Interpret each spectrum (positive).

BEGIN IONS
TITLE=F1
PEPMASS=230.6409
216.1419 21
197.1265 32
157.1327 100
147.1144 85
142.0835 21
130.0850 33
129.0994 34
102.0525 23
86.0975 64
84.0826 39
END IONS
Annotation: Not annotated. RT 1.0 min.

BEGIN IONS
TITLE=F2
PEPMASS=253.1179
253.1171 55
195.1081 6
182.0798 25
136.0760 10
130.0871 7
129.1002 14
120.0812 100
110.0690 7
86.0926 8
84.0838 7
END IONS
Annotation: Tentative composition C12H17N2O4+. RT 1.0 min.
Annotated peaks: 120.0812 = C8H10N+ loss of C4H7NO4 | 136.0760 = C8H10NO+ loss of C4H7NO3 | 182.0798 = C9H12NO3+ loss of C3H5NO | 253.1171 = C12H17N2O4+ (precursor)

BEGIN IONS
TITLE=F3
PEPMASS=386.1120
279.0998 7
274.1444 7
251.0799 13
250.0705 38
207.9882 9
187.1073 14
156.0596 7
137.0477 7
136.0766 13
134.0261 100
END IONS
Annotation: Likely NC(CCSCC1OC(n2cnc3c(O)ncnc32)C(O)C1O)C(=O)O (C14H19N5O6S, [M+H]+). Likely class: 5'-deoxyribonucleosides. RT 1.0 min.
Annotated peaks: 134.0261 = C4H8NO2S+ (*SCCC(N)C(=O)O) | 156.0596 = C6H10N3S+ | 187.1073 = C8H15N2O3+ loss of C6H5N3O3S | 251.0799 = C7H15N4O4S+ loss of C7H5NO2
Candidates for C14H19N5O6S [M+H]+, with the chance of each: NC(CCSCC1OC(n2cnc3c(O)ncnc32)C(O)C1O)C(=O)O: 83% | other: 17%

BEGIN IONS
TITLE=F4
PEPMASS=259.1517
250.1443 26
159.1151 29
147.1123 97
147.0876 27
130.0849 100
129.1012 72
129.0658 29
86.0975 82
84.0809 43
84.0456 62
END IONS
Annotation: Small ions: 84.0809 C5H10N+. RT 1.1 min.

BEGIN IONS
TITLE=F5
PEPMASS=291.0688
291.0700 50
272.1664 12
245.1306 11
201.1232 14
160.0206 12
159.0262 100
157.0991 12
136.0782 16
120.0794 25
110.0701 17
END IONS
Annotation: Composition C10H12N4NaO5+; not identified further. This ion alone may not settle the call. RT 1.1 min.

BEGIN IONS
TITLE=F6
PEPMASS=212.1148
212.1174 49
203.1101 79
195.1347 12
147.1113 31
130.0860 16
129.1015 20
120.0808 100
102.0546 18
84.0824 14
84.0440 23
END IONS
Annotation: Small ions: 120.0808 C8H10N+. RT 1.2 min.

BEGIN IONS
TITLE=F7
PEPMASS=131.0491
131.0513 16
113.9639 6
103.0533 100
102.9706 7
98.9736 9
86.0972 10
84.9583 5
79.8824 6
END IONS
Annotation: Mass differences fit CO to 103.0533. Small ions: 103.0533 C8H7+. RT 1.2 min.

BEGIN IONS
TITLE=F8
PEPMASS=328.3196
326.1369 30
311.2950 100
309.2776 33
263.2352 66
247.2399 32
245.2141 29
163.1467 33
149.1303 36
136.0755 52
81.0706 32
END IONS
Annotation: Tentative composition C20H42NO2+. Some main peaks are unassigned, so the spectrum may be mixed. RT 1.3 min.

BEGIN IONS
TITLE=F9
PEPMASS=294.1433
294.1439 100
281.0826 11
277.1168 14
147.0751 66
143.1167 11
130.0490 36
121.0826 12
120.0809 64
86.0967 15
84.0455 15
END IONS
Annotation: [M+H]+ of C14H19N3O4; a weak lead is Phe-Gln, NC(=O)CCC(NC(=O)C(N)Cc1ccccc1)C(=O)O or something close to it. Likely class: Carboxylic acids and derivatives. RT 1.4 min.
Annotated peaks: 86.0967 = C5H12N+ | 120.0809 = C8H10N+ loss of C6H10N2O4 | 130.0490 = C5H8NO3+ loss of C9H12N2O | 143.1167 = C7H15N2O+ loss of C7H5NO3 | 147.0751 = C5H11N2O3+ loss of C9H9NO | 277.1168 = C14H17N2O4+ loss of NH3 | 294.1439 = C14H20N3O4+ (precursor)
Candidates for C14H19N3O4 [M+H]+, with the chance of each: Phe-Gln, NC(=O)CCC(NC(=O)C(N)Cc1ccccc1)C(=O)O: 38% | other: 62%

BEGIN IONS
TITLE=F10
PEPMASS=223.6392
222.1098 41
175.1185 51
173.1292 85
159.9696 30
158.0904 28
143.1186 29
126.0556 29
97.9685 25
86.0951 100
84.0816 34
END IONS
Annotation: Unassigned. RT 1.4 min.

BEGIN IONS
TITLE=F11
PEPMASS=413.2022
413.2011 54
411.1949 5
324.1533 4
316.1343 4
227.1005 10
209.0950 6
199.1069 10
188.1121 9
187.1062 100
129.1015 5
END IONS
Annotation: Composition C18H29N4O7+; not identified further. This scan alone may not settle the call. RT 1.5 min.

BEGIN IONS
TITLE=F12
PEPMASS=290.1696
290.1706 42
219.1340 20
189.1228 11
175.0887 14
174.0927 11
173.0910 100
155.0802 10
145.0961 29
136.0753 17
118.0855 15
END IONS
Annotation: Tentative composition C12H24N3O5+. This scan alone may not settle the call. RT 1.5 min.
Annotated peaks: 118.0855 = C5H12NO2+ loss of C7H12N2O3 | 136.0753 = C8H10NO+ loss of C4H14N2O4 | 145.0961 = C6H13N2O2+ loss of C6H11NO3 | 155.0802 = C7H11N2O2+ loss of C5H13NO3 | 173.0910 = C7H13N2O3+ loss of C5H11NO2 | 189.1228 = C8H17N2O3+ loss of C4H7NO2 | 219.1340 = C9H19N2O4+ loss of C3H5NO | 290.1706 = C12H24N3O5+ (precursor)

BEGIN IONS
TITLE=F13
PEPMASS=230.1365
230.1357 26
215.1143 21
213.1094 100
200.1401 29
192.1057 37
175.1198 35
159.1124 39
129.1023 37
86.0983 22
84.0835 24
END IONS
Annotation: Mass differences fit NH3 to 213.1094. RT 1.5 min.

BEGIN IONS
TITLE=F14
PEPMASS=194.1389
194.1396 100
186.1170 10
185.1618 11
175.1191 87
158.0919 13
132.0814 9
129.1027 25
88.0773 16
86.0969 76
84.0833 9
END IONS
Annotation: Ranked ion formulas (unconfirmed): C8H20NO4+ (25% of fragment height). Small ions: 129.1027 C6H13N2O+, 86.0969 C5H12N+. RT 1.6 min.

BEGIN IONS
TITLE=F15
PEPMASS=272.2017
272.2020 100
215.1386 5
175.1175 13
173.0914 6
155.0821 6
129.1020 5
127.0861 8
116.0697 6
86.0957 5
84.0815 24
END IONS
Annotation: Small ions: 86.0957 C5H12N+, 84.0815 C5H10N+. RT 1.6 min.

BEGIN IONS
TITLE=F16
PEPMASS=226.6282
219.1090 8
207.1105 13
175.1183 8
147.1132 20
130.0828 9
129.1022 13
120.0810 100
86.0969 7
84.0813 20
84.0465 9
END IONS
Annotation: No confident match or formula. RT 1.6 min.

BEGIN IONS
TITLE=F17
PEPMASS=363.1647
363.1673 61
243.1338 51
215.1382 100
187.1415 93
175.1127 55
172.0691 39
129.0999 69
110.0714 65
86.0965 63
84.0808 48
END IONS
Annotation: Small ions: 86.0965 C5H12N+, 84.0808 C5H10N+. RT 1.6 min.

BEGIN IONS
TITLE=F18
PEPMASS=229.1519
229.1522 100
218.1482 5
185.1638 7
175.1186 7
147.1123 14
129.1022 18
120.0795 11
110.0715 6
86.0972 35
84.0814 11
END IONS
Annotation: Small ions: 147.1123 C6H15N2O2+. RT 1.6 min.

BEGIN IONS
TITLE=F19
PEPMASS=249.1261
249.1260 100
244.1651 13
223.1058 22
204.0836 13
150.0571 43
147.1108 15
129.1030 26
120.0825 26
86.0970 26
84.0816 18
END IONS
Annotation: Composition C10H21N2O3S+; not identified further. This scan alone may not settle the call. RT 1.6 min.

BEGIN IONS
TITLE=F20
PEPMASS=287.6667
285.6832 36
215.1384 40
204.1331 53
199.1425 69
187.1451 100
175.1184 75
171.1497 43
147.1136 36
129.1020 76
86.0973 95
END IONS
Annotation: Not annotated. RT 1.6 min.

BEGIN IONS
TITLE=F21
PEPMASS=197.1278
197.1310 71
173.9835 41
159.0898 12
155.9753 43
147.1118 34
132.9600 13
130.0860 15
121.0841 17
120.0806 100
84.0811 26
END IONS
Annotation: Small ions: 130.0860 C6H12NO2+, 120.0806 C8H10N+, 84.0811 C5H10N+. RT 1.7 min.

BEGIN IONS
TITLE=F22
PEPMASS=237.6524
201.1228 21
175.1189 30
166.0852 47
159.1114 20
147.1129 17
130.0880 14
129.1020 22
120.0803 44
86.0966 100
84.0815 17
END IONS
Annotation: Unknown. RT 1.8 min.

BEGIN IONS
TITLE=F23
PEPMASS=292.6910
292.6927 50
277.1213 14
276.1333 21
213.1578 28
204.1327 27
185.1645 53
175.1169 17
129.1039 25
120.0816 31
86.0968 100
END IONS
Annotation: Small ions: 86.0968 C5H12N+. RT 1.8 min.

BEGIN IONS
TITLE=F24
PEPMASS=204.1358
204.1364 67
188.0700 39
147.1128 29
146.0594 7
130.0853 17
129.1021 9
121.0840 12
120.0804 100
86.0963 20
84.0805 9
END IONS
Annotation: Small ions: 129.1021 C6H13N2O+, 86.0963 C5H12N+, 84.0805 C5H10N+. RT 1.9 min.

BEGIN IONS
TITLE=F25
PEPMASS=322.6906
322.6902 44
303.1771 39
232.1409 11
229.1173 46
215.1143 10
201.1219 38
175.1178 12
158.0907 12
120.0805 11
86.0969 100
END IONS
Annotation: Small ions: 120.0805 C8H10N+, 86.0969 C5H12N+. RT 2.2 min.

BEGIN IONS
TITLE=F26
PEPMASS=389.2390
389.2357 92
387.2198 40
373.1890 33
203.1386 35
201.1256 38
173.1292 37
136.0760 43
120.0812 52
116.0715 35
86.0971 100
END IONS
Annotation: Small ions: 136.0760 C8H10NO+, 120.0812 C8H10N+, 86.0971 C5H12N+. RT 2.2 min.

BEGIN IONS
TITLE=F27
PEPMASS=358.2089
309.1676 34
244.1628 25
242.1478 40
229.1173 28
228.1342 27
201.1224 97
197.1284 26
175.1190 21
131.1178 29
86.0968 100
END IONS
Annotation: Small ions: 131.1178 C6H15N2O+, 86.0968 C5H12N+. RT 2.2 min.

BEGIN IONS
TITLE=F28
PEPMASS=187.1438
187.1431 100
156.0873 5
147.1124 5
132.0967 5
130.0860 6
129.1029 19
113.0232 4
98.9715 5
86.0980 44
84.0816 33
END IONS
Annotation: Composition C9H19N2O2+; not identified further. This scan alone may not settle the call. RT 2.3 min.

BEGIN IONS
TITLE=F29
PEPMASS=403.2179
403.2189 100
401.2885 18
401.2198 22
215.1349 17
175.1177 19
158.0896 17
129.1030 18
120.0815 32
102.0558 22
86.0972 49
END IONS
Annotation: Unassigned. RT 2.3 min.

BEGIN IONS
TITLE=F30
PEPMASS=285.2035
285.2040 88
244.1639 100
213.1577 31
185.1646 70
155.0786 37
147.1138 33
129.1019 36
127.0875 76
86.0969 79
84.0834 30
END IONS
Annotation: Small ions: 86.0969 C5H12N+. RT 2.3 min.

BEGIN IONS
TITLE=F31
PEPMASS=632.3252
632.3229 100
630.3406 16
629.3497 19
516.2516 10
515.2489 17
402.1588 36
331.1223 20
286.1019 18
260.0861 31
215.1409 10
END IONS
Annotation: No confident match or formula. RT 2.4 min.

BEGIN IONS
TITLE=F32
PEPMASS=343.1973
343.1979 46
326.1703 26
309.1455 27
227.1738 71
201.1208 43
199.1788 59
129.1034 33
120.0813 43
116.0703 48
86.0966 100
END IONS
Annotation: C15H27N4O5+; most likely C15H26N4O5 as [M+H]+. No structure assigned. This scan alone may not settle the call. RT 2.4 min.
Annotated peaks: 86.0966 = C5H12N+ | 116.0703 = C5H10NO2+ | 120.0813 = C8H10N+ | 227.1738 = C12H23N2O2+ loss of C3H4N2O3 | 326.1703 = C15H24N3O5+ loss of NH3 | 343.1979 = C15H27N4O5+ (precursor)

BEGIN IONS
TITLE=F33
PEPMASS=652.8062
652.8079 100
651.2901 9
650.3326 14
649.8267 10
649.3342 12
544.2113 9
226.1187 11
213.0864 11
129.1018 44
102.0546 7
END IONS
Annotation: Small ions: 102.0546 C4H8NO2+. RT 2.4 min.

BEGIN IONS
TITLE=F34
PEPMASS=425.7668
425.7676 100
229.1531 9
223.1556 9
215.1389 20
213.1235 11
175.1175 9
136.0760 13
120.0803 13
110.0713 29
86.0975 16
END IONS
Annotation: Small ions: 136.0760 C8H10NO+, 120.0803 C8H10N+. RT 2.5 min.

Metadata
Organism: Mus musculus
MS platform: maXis
Preparation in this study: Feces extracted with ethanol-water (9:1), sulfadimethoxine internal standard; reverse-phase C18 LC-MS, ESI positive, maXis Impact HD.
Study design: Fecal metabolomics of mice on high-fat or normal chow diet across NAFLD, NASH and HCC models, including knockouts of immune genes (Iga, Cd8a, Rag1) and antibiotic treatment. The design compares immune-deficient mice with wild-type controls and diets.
Material: feces
Extract: ethanol-water (9:1)
Method: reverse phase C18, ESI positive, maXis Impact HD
Antibiotics: none
Health: NASH, obesity
Treatment: high-fat diet
Time: 6 months
Strain: C57Bl/6
Genotype: wild type
Data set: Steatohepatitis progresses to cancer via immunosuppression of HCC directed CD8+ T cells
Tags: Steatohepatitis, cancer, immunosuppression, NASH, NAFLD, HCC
